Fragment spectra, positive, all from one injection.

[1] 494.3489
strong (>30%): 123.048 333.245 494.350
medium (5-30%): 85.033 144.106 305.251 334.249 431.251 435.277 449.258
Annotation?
Tentative composition C28H48NO6+. A better scan would help confirm this. It comes off at 341 s.

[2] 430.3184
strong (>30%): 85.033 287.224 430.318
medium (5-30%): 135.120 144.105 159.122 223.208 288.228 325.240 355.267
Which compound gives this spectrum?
Tentative composition C23H44NO6+. It comes off at 325 s.

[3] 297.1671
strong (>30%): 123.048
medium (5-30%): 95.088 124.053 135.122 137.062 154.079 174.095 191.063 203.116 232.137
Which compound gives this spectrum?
Tentative composition C14H26NaO5+. The call may need more than this one scan. Much of the strong signal is not assigned to this ion. It comes off at 328 s.

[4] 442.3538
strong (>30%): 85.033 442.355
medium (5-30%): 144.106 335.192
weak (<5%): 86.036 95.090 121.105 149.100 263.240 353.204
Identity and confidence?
Tentative composition C25H48NO5+. It comes off at 342 s.

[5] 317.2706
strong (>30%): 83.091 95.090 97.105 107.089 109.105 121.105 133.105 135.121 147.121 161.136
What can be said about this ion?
Likely formula C18H36O4 ([M+H]+, ion C18H37O4+). Much of the strong signal is not assigned to this ion. It comes off at 334 s.

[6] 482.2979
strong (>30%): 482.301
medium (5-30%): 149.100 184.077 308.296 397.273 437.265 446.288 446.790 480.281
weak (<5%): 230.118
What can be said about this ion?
No confident match or formula. It comes off at 392 s.

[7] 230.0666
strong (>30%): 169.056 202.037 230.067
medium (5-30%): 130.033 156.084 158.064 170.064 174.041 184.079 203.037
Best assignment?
Tentative composition C13H12NOS+. A better scan would help confirm this. It comes off at 338 s.

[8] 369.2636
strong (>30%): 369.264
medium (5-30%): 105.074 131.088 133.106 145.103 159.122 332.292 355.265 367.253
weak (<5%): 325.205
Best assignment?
No confident match or formula. It comes off at 328 s.

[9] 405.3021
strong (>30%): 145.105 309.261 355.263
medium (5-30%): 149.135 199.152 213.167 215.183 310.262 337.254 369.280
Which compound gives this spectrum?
[M+H]+ of C25H40O4; best candidate, uncertain: methyl (3alpha)-3-hydroxy-12-oxocholan-24-oate, COC(=O)CCC(C)C1CCC2C3CCC4CC(O)CCC4(C)C3CC(=O)C12C. (p = 0.52). It comes off at 402 s.
Peak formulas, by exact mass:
  149.135 C11H17+
  213.167 C16H21+ (loss of C9H20O4)
  309.261 C23H33+ (loss of C2H8O4)
  337.254 C24H33O+ (loss of CH8O3)
  355.263 C24H35O2+ (loss of CH6O2)
  369.280 C25H37O2+ (loss of 2 H2O)
Candidates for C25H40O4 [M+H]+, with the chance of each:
  methyl (3alpha)-3-hydroxy-12-oxocholan-24-oate, COC(=O)CCC(C)C1CCC2C3CCC4CC(O)CCC4(C)C3CC(=O)C12C (0.52)
  COC1CCC2(C)C(CCC3C2CC(=O)C2(C)C(C(C)CCC(=O)O)CCC32)C1 (0.09)
  COC(=O)CCC(C)C1CCC2C3CCC4CCCCC4(C)C3C(O)C(=O)C12C (0.08)
  COC(=O)CCC(C)C1CCC2C3C(=O)CC4CC(O)CCC4(C)C3CCC12C (0.04)
  other (0.27)

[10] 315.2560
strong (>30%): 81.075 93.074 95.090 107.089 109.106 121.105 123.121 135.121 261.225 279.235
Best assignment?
Likely formula C18H34O4 ([M+H]+, ion C18H35O4+). Much of the strong signal is not assigned to this ion. It comes off at 345 s.

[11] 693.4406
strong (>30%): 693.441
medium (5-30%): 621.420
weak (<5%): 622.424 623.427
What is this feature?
Likely formula C33H66O13 ([M+Na]+, ion C33H66NaO13+). This ion alone may not settle the call. (p = 0.86). It comes off at 362 s.

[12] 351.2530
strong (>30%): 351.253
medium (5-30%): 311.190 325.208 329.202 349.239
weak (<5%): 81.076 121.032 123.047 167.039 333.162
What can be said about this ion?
Ion formula C19H36NaO4+; adduct and structure open. This ion alone may not settle the call. It comes off at 392 s.

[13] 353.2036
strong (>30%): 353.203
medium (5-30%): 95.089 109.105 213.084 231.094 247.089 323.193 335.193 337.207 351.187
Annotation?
Mass differences fit H2O to 335.193, CH2O to 323.193. Formula candidates: C22H26FN2O+ 0.97. If right, neutral C22H25FN2O, [M+H]+. Assuming C22H26FN2O+: peaks explained: 335.193 C22H24FN2+, 323.193 C21H24FN2+, 231.094 C13H12FN2O+, 213.084 C13H10FN2+. It comes off at 347 s.

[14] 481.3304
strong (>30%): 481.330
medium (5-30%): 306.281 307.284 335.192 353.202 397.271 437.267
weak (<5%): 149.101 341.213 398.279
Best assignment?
Unassigned. It comes off at 374 s.

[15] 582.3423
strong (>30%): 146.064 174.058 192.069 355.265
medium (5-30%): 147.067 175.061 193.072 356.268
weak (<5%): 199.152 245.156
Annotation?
Ion formula C34H48NO7+; adduct and structure open. A better scan would help confirm this. It comes off at 376 s.

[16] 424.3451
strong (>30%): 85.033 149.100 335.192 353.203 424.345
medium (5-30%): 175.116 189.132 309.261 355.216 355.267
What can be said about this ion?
Tentative composition C25H46NO4+. A better scan would help confirm this. Much of the strong signal is not assigned to this ion. It comes off at 404 s.

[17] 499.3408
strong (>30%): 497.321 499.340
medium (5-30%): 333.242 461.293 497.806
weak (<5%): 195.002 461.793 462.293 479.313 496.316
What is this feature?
Formula candidates: C26H47N2O7+ 0.35. It comes off at 377 s.

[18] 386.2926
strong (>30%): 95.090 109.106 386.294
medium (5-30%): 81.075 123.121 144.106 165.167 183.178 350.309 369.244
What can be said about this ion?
Tentative composition C21H40NO5+. A better scan would help confirm this. Much of the strong signal is not assigned to this ion. It comes off at 332 s.

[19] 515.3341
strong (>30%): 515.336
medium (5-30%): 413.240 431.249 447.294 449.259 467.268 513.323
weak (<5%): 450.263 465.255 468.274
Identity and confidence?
No annotation. It comes off at 332 s.

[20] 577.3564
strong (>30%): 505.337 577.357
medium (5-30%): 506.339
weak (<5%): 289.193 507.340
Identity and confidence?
Likely formula C27H54O11 ([M+Na]+, ion C27H54NaO11+). This ion alone may not settle the call. (p = 0.77). It comes off at 326 s.

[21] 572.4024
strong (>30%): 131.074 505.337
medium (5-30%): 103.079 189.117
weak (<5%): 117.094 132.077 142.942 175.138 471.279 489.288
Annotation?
Ion formula C27H58NO11+; adduct and structure open. Likely class: Organooxygen compounds. A better scan would help confirm this. (p = 0.95). It comes off at 329 s.
Peak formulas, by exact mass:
  471.279 C21H43O11+ (loss of C6H15N)
  505.337 C26H49O9+ (loss of CH9NO2)

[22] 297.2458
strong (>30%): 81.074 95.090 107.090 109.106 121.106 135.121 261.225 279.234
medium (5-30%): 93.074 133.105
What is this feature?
Tentative composition C18H33O3+. Much of the strong signal is not assigned to this ion. It comes off at 343 s.

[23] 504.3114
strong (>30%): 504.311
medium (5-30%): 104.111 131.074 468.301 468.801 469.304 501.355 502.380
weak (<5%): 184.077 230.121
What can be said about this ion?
Tentative composition C25H47NO7P+. Possibly formed in the source. It comes off at 394 s.

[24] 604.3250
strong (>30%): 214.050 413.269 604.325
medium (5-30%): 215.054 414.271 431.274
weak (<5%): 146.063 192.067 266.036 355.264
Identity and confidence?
Tentative composition C34H47NNaO7+. (p = 0.64). It comes off at 377 s.
Candidates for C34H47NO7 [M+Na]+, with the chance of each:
  CC(CCC(=O)O)C1CCC2C3C(O)CC4CC(OC(=O)CC5C(=O)Nc6ccccc65)CCC4(C)C3CC(O)C12C (in silico) (0.23)
  other (0.77)

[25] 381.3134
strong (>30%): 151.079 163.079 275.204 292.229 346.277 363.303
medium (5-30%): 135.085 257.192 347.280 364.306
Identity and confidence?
Tentative composition C22H41N2O3+. A better scan would help confirm this. It comes off at 320 s.

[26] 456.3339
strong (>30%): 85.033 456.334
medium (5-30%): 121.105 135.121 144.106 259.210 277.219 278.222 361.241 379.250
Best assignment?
Tentative composition C25H46NO6+. It comes off at 337 s.

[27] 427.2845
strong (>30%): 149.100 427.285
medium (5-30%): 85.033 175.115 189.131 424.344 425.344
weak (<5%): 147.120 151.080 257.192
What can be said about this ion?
Tentative composition C25H40NaO4+. This ion alone may not settle the call. Much of the strong signal is not assigned to this ion. It comes off at 402 s.

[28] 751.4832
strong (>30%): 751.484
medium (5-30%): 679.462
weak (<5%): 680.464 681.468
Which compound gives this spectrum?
Tentative composition C36H72NaO14+. This ion alone may not settle the call. (p = 0.79). It comes off at 380 s.

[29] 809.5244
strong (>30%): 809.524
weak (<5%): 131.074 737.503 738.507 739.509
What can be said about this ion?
Tentative composition C39H78NaO15+. This ion alone may not settle the call. (p = 0.74). It comes off at 397 s.

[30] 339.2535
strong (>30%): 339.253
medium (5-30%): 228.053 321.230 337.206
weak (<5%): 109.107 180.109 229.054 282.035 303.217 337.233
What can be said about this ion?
Ion formula C18H36NaO4+; adduct and structure open. This ion alone may not settle the call. It comes off at 337 s.

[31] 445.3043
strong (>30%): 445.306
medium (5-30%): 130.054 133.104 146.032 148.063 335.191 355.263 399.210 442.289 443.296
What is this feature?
Tentative composition C24H42N2NaO4+. This ion alone may not settle the call. It comes off at 322 s.

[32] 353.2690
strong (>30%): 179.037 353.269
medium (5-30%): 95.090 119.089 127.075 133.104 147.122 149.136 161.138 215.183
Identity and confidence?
Tentative composition C21H37O4+. A better scan would help confirm this. Much of the strong signal is not assigned to this ion. It comes off at 382 s.

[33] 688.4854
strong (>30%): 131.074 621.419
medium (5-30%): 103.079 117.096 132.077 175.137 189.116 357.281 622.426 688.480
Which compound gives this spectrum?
Tentative composition C33H70NO13+. A better scan would help confirm this. (p = 0.90). It comes off at 365 s.
Peak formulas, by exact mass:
  357.281 C24H37O2+
  621.419 C32H61O11+ (loss of CH9NO2)
  688.480 C33H70NO13+ (precursor)

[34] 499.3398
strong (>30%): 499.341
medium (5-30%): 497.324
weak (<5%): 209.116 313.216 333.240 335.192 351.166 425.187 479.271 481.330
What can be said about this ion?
Tentative composition C29H48NaO5+. A better scan would help confirm this. It comes off at 333 s.

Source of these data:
Species: Mus musculus
Mass spectrometer: impact
Infection phase: post
Extract: 50% methanol
Material: feces
Treatment: Trypanosoma cruzi infection (CL+Luc)
Latitude and longitude as deposited: 32.84 N, 117.26 W
Time: day 10 post-infection
Method: LC-MS C18 positive ESI, maXis Impact
Health: Chagas disease (infected)
